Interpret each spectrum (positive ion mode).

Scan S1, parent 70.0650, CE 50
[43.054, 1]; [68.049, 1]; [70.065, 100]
Composition C4H8N+; not identified further. Possibly formed in the source. Estimated probability 0.99. It comes off at 3.5 min.
Peak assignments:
  43.054 = C3H7+ (HCN lost)
  70.065 = precursor

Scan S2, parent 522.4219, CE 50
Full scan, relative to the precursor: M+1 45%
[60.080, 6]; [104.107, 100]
By mass alone: 104.107 C5H14NO+, 60.080 C3H10N+. Commonly read as 104.107 (choline), though other structures fit. It comes off at 3.5 min.

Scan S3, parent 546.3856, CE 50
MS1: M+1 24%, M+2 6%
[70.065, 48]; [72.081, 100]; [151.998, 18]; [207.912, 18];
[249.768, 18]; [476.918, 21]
By mass alone: 72.081 C4H10N+, 70.065 C4H8N+. Commonly read as 70.065 (proline immonium), though other structures fit. It comes off at 3.5 min.

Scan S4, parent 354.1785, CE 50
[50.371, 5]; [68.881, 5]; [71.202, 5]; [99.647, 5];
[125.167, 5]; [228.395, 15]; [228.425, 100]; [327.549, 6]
Composition C15H29KN3O4+; not identified further. This ion alone may not settle the call. Much of the strong signal is not assigned to this ion. It comes off at 3.5 min.

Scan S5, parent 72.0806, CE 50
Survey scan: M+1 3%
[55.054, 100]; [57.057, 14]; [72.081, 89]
Composition C4H10N+; not identified further. Estimated probability 1.00. It comes off at 3.5 min.
Peak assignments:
  55.054 = C4H7+ (NH3 lost)
  72.081 = precursor

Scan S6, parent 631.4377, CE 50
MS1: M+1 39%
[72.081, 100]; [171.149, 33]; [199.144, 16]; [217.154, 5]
Tentative composition C30H59N6O8+. Estimated probability 0.88. It comes off at 3.5 min.
Possible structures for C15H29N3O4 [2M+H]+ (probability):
  CC(C)C(N)C(=O)NC(C(=O)NC(C(=O)O)C(C)C)C(C)C: 0.30
  something else: 0.70
Peak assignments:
  72.081 = C4H10N+
  171.149 = C9H19N2O+
  199.144 = C10H19N2O2+

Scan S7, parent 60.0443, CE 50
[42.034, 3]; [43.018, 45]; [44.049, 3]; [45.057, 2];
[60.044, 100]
Composition C2H6NO+; not identified further. Possibly formed in the source. Estimated probability 1.00. It comes off at 3.5 min.
Peak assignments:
  42.034 = C2H4N+ (H2O lost)
  43.018 = C2H3O+ (NH3 lost)
  60.044 = precursor

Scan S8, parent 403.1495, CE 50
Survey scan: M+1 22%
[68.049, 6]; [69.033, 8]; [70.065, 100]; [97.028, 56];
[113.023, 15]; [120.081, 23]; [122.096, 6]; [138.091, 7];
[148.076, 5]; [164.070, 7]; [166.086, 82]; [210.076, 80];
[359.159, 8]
Tentative composition C20H23N2O7+. Likely class: Carboxylic acids and derivatives. Estimated probability 0.74. It comes off at 3.5 min.
Peak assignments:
  68.049 = C4H6N+
  69.033 = C4H5O+
  70.065 = C4H8N+
  97.028 = C5H5O2+
  113.023 = C5H5O3+
  120.081 = C8H10N+
  122.096 = C8H12N+
  138.091 = C8H12NO+
  148.076 = C9H10NO+
  164.070 = C9H10NO2+
  166.086 = C9H12NO2+
  210.076 = C10H12NO4+
  359.159 = C19H23N2O5+ (CO2 lost)

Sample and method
Source: Escherichia coli
Instrument: Thermo Orbitrap Exploris 240
This injection: dose: 4x MIC; time: 0 h; strain: clinical isolate; material: culture supernatant
Title: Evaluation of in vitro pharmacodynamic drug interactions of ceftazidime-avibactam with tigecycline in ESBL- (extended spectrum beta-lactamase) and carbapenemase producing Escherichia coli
